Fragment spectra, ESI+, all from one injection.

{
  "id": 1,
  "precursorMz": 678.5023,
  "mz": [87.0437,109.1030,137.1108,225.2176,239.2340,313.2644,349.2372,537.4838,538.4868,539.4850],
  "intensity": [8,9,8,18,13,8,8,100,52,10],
  "ann": ["C4H7O2+","C8H13+","","","","","C21H33O4+","","C33H64NO4+",""]
}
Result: Likely formula C36H72NO8P ([M+H]+, ion C36H73NO8P+). Retention 9.0 min.

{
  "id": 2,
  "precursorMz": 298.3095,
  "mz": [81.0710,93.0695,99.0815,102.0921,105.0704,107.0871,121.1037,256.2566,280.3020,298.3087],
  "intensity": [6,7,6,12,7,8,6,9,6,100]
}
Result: Best ion formula, uncertain: C19H40NO+. Retention 9.0 min.

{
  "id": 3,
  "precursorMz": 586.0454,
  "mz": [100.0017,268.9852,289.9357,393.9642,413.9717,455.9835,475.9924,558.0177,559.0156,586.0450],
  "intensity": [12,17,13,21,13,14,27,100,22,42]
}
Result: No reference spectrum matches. Formula: undetermined. Losses from the precursor: C2H4 to 558.0177. Fragments with one fitting formula: 100.0017 C3H2NO3+. Retention 9.1 min.

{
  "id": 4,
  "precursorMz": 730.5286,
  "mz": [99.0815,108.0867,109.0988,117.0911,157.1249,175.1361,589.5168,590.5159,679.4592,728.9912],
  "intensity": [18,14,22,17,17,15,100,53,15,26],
  "ann": ["C6H11O+","","","C6H13O2+","","","C38H69O4+","C37H68NO4+","",""]
}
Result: Best ion formula, uncertain: C40H77NO8P+. Retention 9.1 min.

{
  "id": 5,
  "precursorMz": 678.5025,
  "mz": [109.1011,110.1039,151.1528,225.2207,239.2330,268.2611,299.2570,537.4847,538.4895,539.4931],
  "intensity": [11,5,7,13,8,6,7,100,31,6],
  "ann": ["C8H13+","","","C15H29O+","","C17H34NO+","C18H35O3+","C34H65O4+","",""]
}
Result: Best ion formula, uncertain: C36H73NO8P+. Likely class: Glycerophospholipids. Retention 9.1 min.

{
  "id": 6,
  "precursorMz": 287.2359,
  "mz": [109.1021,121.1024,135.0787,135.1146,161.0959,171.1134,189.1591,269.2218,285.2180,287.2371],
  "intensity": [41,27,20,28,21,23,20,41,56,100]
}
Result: Best ion formula, uncertain: C20H31O+. Retention 9.1 min.

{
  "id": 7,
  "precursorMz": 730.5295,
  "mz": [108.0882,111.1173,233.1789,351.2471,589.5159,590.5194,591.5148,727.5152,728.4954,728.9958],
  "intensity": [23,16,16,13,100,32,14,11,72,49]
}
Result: Best ion formula, uncertain: C40H77NO8P+. This scan alone may not settle the call. Retention 9.1 min.

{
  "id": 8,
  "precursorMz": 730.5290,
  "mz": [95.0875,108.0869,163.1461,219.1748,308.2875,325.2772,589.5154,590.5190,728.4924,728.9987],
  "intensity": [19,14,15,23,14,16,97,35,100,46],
  "ann": ["C7H11+","","","C15H23O+","","","C38H69O4+","","",""]
}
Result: Composition C40H77NO8P+; not identified further. This scan alone may not settle the call. Retention 9.2 min.

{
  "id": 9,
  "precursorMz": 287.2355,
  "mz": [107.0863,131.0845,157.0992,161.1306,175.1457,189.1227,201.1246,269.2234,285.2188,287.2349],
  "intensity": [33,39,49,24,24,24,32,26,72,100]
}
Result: Composition C20H31O+; not identified further. Retention 9.4 min.

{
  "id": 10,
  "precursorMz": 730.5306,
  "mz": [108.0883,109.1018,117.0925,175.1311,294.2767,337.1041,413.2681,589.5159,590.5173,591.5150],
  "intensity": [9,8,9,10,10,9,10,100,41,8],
  "ann": ["","C8H13+","C6H13O2+","C9H19O3+","C19H36NO+","","C19H42O7P+","C38H69O4+","",""]
}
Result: Best ion formula, uncertain: C40H77NO8P+. Retention 9.4 min.

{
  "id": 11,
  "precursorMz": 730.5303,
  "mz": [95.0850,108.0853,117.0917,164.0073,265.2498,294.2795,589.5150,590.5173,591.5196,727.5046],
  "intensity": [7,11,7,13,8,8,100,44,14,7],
  "ann": ["C7H11+","","C6H13O2+","","C18H33O+","C19H36NO+","","","",""]
}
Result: Best ion formula, uncertain: C40H77NO8P+. Retention 9.5 min.

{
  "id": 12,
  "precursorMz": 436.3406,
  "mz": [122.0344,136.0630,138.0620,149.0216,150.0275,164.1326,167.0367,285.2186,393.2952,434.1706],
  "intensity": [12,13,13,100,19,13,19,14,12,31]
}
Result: Best ion formula, uncertain: C26H46NO4+. Some main peaks are unassigned, so the spectrum may be mixed. Retention 9.5 min.

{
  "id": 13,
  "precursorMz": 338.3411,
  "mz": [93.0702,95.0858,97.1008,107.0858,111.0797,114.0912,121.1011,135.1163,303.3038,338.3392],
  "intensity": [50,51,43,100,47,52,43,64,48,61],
  "ann": ["C7H9+","C7H11+","C7H13+","C8H11+","C7H11O+","C6H12NO+","C9H13+","C10H15+","C22H39+ (loss of H2O + NH3)","C22H44NO+ (precursor)"]
}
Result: Likely formula C22H43NO ([M+H]+, ion C22H44NO+). Retention 9.5 min.

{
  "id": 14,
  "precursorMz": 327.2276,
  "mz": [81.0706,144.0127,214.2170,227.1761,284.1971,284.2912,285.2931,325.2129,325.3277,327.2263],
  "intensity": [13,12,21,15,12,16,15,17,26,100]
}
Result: Best ion formula, uncertain: C20H32NaO2+. This ion alone may not settle the call. Retention 9.5 min.

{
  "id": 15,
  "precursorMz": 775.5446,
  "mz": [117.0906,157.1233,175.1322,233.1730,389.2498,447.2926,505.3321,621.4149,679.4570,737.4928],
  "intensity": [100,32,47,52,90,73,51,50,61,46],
  "ann": ["C6H13O2+","C9H17O2+","C9H19O3+","C12H25O4+","","","","C32H62O9P+","C35H68O10P+ (loss of C7H12)",""]
}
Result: Best ion formula, uncertain: C42H80O10P+. This scan alone may not settle the call. Retention 9.6 min.

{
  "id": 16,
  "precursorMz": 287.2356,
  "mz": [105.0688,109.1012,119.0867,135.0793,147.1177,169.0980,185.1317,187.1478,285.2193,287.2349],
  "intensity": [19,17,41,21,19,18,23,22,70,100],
  "ann": ["C8H9+","C8H13+","C9H11+","C9H11O+","C11H15+","","C14H17+","C14H19+","","C20H31O+ (precursor)"]
}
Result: Composition C20H31O+; not identified further. Retention 9.7 min.

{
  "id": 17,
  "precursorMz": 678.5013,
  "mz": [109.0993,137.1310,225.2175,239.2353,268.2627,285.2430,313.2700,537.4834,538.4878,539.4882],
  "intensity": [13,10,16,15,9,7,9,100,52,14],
  "ann": ["","C10H17+","","C16H31O+","C17H34NO+","C17H33O3+","","","",""]
}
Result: Best ion formula, uncertain: C36H73NO8P+. Retention 9.8 min.

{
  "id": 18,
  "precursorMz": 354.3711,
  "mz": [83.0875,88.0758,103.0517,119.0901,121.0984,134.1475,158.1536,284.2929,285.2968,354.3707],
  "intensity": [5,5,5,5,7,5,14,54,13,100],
  "ann": ["C6H11+","C4H10NO+","","","","","C9H20NO+","C18H38NO+ (loss of C5H10)","","C23H48NO+ (precursor)"]
}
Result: Tentatively amylamine-C18:0, CCCCCCCCCCCCCCCCCC(=O)NCCCCC or a related isomer (C23H47NO, [M+H]+). Retention 9.9 min.
Chance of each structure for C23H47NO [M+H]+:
- 0.14 amylamine-C18:0, CCCCCCCCCCCCCCCCCC(=O)NCCCCC
- 0.08 N-(3-methylbutyl)octadecanamide, CCCCCCCCCCCCCCCCCC(=O)NCCC(C)C
- 0.05 N-undecyldodecanamide, CCCCCCCCCCCNC(=O)CCCCCCCCCCC
- 0.73 something else

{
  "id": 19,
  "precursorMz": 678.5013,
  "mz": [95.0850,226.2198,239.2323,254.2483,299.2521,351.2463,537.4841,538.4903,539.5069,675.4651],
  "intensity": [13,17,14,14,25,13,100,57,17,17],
  "ann": ["C7H11+","","","C16H32NO+","","","C34H65O4+","","C34H67O4+",""]
}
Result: Likely formula C36H72NO8P ([M+H]+, ion C36H73NO8P+). Retention 10.0 min.

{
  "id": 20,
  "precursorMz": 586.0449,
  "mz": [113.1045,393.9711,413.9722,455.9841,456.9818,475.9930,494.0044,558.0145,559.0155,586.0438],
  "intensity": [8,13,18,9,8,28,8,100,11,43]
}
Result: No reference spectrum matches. Ranked ion formulas (unconfirmed): C15H23N3NaO16P2+, score 0.12. Losses from the precursor: C2H4 to 558.0145. Retention 10.0 min.

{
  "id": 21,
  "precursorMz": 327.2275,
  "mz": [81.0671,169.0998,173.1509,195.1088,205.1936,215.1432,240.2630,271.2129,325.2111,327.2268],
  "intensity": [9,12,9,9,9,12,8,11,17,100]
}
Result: Best ion formula, uncertain: C20H32NaO2+. This ion alone may not settle the call. Retention 10.1 min.

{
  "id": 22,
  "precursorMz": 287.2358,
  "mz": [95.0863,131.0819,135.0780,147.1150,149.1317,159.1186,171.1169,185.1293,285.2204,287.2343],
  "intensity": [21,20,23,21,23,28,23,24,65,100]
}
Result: Composition C20H31O+; not identified further. Retention 10.2 min.

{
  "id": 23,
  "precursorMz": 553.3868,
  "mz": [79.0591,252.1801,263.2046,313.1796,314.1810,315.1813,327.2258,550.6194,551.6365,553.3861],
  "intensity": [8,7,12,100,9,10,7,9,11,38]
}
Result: Tentatively vitamin e succinate, Cc1c(C)c2c(c(C)c1OC(=O)CCC(=O)O)CCC(C)(CCCC(C)CCCC(C)CCCC(C)C)O2 or a related isomer (C33H54O5, [M+Na]+). This scan alone may not settle the call. Retention 10.3 min.
Chance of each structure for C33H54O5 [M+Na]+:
- 0.57 vitamin e succinate, Cc1c(C)c2c(c(C)c1OC(=O)CCC(=O)O)CCC(C)(CCCC(C)CCCC(C)CCCC(C)C)O2
- 0.09 CC(=O)Oc1c(C)c(C)c2c(c1C)CC(OC(C)=O)C(C)(CCCC(C)CCCC(C)CCCC(C)C)O2
- 0.04 CC(=O)OCC(=O)Oc1c(C)c(C)c2c(c1C)CCC(C)(CCCC(C)CCCC(C)CCCC(C)C)O2
- 0.30 something else

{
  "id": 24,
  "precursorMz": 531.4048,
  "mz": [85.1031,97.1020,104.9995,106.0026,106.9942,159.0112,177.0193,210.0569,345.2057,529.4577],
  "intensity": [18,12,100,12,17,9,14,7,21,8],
  "ann": ["C6H13+","C7H13+","C3H5O2S+","","","C6H7O3S+","","","C18H33O4S+",""]
}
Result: Tentatively CCCCCCCCCCCCOC(=O)CCSCCC(=O)OCCCCCCC(O)CCCCC or a related isomer (C30H58O5S, [M+H]+). This scan alone may not settle the call. Retention 10.3 min.
Chance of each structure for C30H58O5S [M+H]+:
- 0.19 Didodecyl 3,3'-sulphinylbispropionate, CCCCCCCCCCCCOC(=O)CC[S+]([O-])CCC(=O)OCCCCCCCCCCCC
- 0.04 CCCCCCCCCCCCOC(=O)CCSCCC(=O)OCCCCCCC(O)CCCCC
- 0.77 something else

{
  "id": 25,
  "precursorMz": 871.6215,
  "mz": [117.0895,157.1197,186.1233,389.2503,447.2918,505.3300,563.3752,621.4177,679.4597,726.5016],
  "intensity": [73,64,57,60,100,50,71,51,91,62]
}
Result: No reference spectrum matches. Formula: undetermined. Retention 10.5 min.

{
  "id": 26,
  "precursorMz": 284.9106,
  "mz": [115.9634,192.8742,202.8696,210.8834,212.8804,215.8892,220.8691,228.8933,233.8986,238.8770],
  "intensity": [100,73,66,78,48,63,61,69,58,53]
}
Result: Reads as inorganic or metal-containing ion. Retention 10.7 min.

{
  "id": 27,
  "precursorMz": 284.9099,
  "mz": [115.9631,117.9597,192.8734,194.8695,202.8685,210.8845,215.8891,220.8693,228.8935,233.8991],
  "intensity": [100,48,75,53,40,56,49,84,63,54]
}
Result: Reads as inorganic or metal-containing ion. Retention 11.3 min.

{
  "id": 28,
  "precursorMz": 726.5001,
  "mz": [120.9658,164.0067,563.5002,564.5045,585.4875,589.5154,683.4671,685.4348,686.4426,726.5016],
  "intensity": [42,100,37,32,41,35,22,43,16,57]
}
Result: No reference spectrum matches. Formula: undetermined. Losses from the precursor: C2H8NO4P to 585.4875. Retention 11.3 min.

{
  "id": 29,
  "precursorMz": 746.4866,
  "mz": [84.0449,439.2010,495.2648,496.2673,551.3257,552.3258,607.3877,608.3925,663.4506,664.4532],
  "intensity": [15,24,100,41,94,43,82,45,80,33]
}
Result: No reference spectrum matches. Ranked ion formulas (unconfirmed): C42H68NO10+, score 0.15. Fragments with one fitting formula: 84.0449 C4H6NO+. Retention 11.6 min.

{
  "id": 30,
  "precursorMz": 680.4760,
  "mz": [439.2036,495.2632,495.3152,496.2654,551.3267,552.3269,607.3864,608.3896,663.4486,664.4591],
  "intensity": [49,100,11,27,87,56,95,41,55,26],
  "ann": ["C26H32O4P+","C30H40O4P+","","","C34H48O4P+","C33H47NO4P+","C38H56O4P+ (loss of C4H11N)","","C42H64O4P+ (loss of NH3)",""]
}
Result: Best ion formula, uncertain: C42H67NO4P+. Likely class: Organic phosphoric acids and derivatives. Retention 11.6 min.

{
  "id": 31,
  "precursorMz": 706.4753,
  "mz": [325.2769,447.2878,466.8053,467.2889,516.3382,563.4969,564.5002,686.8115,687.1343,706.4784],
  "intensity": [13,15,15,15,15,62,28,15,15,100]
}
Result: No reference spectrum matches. Ranked ion formulas (unconfirmed): C36H68NO12+, score 0.10. Retention 12.5 min.

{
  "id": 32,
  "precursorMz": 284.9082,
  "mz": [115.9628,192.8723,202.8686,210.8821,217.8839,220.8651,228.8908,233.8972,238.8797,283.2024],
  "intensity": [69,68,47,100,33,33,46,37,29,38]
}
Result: Reads as inorganic or metal-containing ion. This scan alone may not settle the call. Retention 12.8 min.

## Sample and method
Source given for the study: environmental samples
Instrument: maXis
Preparation in this study: C18 reversed-phase UHPLC on a Bruker maXis Impact, positive polarity LC-MS/MS.
This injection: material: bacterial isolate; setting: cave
Title: Cave Bacteria Metabolic Profiling
